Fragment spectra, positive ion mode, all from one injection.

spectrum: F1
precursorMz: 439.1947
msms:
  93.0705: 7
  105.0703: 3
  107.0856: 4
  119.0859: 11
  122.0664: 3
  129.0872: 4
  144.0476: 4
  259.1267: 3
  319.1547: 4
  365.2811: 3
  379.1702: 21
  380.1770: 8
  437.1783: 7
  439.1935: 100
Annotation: Ion formula C20H32NaO9+; adduct and structure open. This scan alone may not settle the call. Retention time: 3.0 min.

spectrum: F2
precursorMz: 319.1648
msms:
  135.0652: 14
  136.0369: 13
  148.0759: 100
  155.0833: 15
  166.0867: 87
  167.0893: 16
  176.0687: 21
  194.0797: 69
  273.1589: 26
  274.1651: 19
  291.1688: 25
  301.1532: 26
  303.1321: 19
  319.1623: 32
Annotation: Ion formula probably C17H23N2O4+. This scan alone may not settle the call. Retention time: 2.5 min.

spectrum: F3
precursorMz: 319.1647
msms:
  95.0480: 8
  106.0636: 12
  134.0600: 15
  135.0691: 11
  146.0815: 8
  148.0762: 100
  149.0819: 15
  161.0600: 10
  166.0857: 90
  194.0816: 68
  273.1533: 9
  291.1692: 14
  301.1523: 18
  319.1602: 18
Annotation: Ion C17H23N2O4+, likely [M+H]+ of C17H22N2O4; structure open. Retention time: 2.5 min.
Peaks: 291.1692 C16H23N2O3+; 194.0816 C10H12NO3+; 166.0857 C9H12NO2+; 161.0600 C10H9O2+; 148.0762 C9H10NO+; 146.0815 C6H12NO3+; 134.0600 C8H8NO+

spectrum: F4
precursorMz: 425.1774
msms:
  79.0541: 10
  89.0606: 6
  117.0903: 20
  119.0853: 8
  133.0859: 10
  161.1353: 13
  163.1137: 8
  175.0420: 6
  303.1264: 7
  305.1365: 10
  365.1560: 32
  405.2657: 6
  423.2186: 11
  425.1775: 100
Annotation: Precursor loses C2H4O2 to 365.1560. Small ions: 133.0859 C6H13O3+, 119.0853 C9H11+, 79.0541 C6H7+. Retention time: 2.7 min.

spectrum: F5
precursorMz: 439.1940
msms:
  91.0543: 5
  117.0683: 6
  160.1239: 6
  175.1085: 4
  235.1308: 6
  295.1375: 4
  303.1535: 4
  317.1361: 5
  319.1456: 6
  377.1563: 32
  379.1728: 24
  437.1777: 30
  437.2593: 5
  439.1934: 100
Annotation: Ion formula probably C20H32NaO9+. Retention time: 2.9 min.
Peaks: 439.1934 precursor; 379.1728 C18H28NaO7+; 377.1563 C18H26NaO7+; 317.1361 C16H22NaO5+; 235.1308 C12H20NaO3+; 175.1085 C10H16NaO+; 160.1239 C12H16+•; 91.0543 C7H7+

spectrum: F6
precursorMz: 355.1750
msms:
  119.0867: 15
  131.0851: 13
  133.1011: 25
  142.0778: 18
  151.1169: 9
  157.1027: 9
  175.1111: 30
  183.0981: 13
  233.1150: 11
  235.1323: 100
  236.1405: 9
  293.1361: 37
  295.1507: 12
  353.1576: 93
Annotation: Precursor loses C6H12O6 to 175.1111. Small ions: 133.1011 C10H13+, 131.0851 C10H11+. Retention time: 2.9 min.

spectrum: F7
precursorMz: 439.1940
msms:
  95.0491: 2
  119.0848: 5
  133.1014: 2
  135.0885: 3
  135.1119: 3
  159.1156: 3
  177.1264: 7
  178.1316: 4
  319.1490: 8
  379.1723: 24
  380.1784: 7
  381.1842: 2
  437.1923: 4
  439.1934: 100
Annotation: Ion C20H32NaO9+, likely [M+Na]+ of C20H32O9; structure open. Likely class: Carboxylic acids and derivatives. This scan alone may not settle the call. Retention time: 3.0 min.
Peaks: 439.1934 precursor; 379.1723 C18H28NaO7+; 177.1264 C12H17O+; 133.1014 C10H13+; 119.0848 C9H11+; 95.0491 C6H7O+
Structure candidates for C20H32O9 [M+Na]+, most likely first: CCCCC(OC(C)=O)C(OC(C)=O)C(OC(C)=O)C(CCCC=O)OC(C)=O (0.08); CC(=O)OC(C)CC(CC(CC1CC(OC(C)=O)CCO1)OC(C)=O)OC(C)=O (0.06); something else (0.86)

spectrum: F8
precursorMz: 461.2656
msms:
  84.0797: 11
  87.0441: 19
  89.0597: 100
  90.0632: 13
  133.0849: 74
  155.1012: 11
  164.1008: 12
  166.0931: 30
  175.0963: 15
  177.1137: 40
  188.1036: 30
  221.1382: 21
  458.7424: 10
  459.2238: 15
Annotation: Small ions: 89.0597 C4H9O2+, 87.0441 C4H7O2+. Retention time: 2.5 min.

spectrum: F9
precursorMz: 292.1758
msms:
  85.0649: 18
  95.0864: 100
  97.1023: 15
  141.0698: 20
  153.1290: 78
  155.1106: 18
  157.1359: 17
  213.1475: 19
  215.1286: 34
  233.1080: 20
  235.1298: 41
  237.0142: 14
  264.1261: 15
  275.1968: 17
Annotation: Small ions: 85.0649 C5H9O+. Retention time: 2.9 min.

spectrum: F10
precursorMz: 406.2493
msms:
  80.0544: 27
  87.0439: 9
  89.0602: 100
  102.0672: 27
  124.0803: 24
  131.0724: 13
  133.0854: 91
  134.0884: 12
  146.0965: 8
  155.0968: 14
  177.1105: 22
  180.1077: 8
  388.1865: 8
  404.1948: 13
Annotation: Small ions: 146.0965 C10H12N+, 89.0602 C4H9O2+, 87.0439 C4H7O2+. Retention time: 2.4 min.

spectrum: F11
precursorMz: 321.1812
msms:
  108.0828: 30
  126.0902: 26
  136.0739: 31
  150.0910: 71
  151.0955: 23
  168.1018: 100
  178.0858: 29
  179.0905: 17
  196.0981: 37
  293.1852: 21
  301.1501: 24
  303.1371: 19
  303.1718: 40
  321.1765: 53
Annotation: Precursor loses H2O to 303.1718. Small ions: 150.0910 C9H12NO+. Retention time: 2.6 min.

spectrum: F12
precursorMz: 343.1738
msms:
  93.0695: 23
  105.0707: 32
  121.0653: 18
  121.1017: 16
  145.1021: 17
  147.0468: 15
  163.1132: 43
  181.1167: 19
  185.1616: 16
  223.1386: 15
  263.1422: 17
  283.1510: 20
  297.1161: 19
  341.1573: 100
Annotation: Small ions: 121.1017 C9H13+, 121.0653 C8H9O+, 93.0695 C7H9+. Retention time: 2.7 min.

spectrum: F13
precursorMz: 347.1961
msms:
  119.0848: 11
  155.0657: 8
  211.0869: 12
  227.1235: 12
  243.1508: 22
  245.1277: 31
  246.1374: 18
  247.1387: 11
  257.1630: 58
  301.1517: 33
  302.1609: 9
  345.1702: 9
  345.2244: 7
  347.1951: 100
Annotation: No annotation. Retention time: 2.8 min.

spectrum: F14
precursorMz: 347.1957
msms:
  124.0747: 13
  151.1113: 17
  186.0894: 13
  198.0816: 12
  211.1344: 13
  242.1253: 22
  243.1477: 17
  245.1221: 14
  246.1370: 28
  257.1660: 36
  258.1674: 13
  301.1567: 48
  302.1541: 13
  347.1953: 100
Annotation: No confident match or formula. Retention time: 2.8 min.

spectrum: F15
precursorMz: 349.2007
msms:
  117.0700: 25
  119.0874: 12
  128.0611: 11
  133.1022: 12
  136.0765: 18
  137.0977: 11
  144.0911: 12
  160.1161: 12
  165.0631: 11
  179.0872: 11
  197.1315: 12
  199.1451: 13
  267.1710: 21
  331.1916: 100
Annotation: Ion C20H29O5+, likely [M+H]+ of C20H28O5; structure open. Retention time: 2.5 min.
Peaks: 331.1916 C20H27O4+; 197.1315 C15H17+; 128.0611 C10H8+•; 117.0700 C9H9+
Structure candidates for C20H28O5 [M+H]+, most likely first: C=C1C(=O)OC2(C)CCC1CC(O)C1(C)CCC(O1)C(=C)CCC2=O (0.14); CC1=CC2OC(=O)C(C)=C2CC(O)C(CO)=CCCC2(C)OC2CC1 (0.04); something else (0.82)

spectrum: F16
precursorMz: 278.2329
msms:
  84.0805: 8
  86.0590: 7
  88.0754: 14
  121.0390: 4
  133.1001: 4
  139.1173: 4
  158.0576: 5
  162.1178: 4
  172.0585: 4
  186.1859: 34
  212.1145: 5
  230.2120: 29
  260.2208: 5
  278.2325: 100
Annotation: Ion formula probably C14H32NO4+. This scan alone may not settle the call. Retention time: 2.7 min.
Peaks: 278.2325 precursor; 230.2120 C13H28NO2+; 186.1859 C11H24NO+; 88.0754 C4H10NO+; 84.0805 C5H10N+
Structure candidates for C14H31NO4 [M+H]+, most likely first: 3-[2,3-dihydroxypropyl(octyl)amino]propane-1,2-diol, CCCCCCCCN(CC(O)CO)CC(O)CO (0.16); CCCCCCCC[N+]([O-])(CCO)CCOCCO (in silico) (0.10); something else (0.74)

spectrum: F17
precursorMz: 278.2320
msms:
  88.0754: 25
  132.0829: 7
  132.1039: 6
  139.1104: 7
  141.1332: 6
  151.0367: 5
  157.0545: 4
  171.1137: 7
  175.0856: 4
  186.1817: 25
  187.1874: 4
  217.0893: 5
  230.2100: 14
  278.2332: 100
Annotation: Ion formula C14H32NO4+; adduct and structure open. This scan alone may not settle the call. Retention time: 2.7 min.

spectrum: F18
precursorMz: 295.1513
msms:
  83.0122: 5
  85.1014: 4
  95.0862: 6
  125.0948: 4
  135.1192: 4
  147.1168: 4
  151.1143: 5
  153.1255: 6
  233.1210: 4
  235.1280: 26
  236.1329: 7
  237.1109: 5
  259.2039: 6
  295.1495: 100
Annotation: Small ions: 85.1014 C6H13+, 83.0122 C4H3O2+. Retention time: 2.9 min.

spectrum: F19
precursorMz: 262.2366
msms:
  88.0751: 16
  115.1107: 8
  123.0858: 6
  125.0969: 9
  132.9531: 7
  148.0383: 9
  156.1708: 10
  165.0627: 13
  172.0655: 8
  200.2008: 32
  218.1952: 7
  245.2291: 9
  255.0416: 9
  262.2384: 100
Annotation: Ion formula probably C14H32NO3+. This scan alone may not settle the call. Retention time: 2.6 min.

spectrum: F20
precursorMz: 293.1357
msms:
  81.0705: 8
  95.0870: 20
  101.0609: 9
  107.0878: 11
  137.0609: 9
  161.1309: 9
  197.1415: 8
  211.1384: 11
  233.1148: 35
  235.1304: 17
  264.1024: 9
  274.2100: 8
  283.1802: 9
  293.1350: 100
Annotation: Ion formula probably C14H22NaO5+. Retention time: 2.8 min.

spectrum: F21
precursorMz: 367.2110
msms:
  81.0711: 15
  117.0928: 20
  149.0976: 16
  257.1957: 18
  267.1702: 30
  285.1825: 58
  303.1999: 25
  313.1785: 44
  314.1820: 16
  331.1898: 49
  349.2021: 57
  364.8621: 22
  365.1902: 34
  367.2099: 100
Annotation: Ion formula C20H31O6+; adduct and structure open. Retention time: 2.5 min.

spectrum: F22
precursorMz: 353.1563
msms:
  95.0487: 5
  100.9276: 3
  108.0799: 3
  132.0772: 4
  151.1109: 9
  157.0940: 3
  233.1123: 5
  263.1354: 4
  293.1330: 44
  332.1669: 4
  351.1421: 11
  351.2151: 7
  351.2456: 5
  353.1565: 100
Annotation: Ion formula probably C16H26NaO7+. Retention time: 2.8 min.

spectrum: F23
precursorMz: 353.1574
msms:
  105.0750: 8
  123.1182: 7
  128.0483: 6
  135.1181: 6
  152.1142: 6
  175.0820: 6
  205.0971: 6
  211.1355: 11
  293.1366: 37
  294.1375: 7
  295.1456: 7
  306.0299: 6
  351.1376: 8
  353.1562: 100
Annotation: Ion formula probably C16H26NaO7+. This scan alone may not settle the call. Retention time: 2.8 min.

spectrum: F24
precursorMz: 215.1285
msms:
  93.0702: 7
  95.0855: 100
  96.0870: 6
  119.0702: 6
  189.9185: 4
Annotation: Ion C11H19O4+, likely [M+H]+ of C11H18O4; structure open. Retention time: 2.9 min.
Peaks: 119.0702 C5H11O3+; 95.0855 C7H11+; 93.0702 C7H9+
Structure candidates for C11H18O4 [M+H]+, most likely first: [2-(acetyloxymethyl)cyclopentyl]methyl acetate, CC(=O)OCC1CCCC1COC(C)=O (0.10); [1-(acetyloxymethyl)cyclopentyl]methyl acetate, CC(=O)OCC1(COC(C)=O)CCCC1 (0.06); [(1R,2R)-2-acetyloxycycloheptyl] acetate, CC(=O)OC1CCCCCC1OC(C)=O (0.03); something else (0.81)

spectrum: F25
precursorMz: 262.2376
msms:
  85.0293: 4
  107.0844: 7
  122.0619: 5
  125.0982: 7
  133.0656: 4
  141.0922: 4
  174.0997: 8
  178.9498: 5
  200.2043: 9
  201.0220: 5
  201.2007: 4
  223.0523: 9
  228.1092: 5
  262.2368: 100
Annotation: Ion formula C14H32NO3+; adduct and structure open. This scan alone may not settle the call. Retention time: 2.5 min.

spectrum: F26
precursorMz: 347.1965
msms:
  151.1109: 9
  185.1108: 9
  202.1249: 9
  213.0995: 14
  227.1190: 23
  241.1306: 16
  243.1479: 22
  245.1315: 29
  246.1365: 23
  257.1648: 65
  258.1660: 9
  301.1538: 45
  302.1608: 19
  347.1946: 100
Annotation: Ranked ion formulas (unconfirmed): C19H27N2O4+ (score 0.12, explains 49%). Retention time: 2.8 min.

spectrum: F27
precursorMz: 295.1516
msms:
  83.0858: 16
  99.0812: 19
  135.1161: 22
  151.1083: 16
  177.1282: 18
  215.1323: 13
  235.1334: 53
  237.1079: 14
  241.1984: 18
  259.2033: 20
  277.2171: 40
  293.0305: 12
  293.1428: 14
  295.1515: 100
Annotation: Ion formula C14H24NaO5+; adduct and structure open. This scan alone may not settle the call. Retention time: 3.0 min.

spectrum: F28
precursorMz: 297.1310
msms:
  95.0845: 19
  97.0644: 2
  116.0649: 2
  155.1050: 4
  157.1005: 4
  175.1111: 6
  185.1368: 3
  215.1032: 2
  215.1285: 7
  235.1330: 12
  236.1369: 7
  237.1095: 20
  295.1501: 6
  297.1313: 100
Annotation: Ion formula probably C13H22NaO6+. Retention time: 2.9 min.

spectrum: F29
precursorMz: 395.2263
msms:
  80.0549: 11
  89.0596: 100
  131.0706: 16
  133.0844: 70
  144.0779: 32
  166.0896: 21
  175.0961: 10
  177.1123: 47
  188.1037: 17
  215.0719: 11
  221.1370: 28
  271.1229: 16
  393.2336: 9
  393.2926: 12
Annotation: Small ions: 131.0706 C6H11O3+, 89.0596 C4H9O2+. Retention time: 2.4 min.

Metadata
Organism: Homo sapiens
Mass spectrometer: maXis
Preparation in this study: Fecal extracts analysed by untargeted LC-MS/MS on a Bruker maXis qTOF mass spectrometer.
Plant types per week: fewer than 5
Method: maXis qTOF LC-MS/MS
Material: feces
Project: Feature-Based Molecular Networking Workshop - American Gut subset with metadata for plant consumption
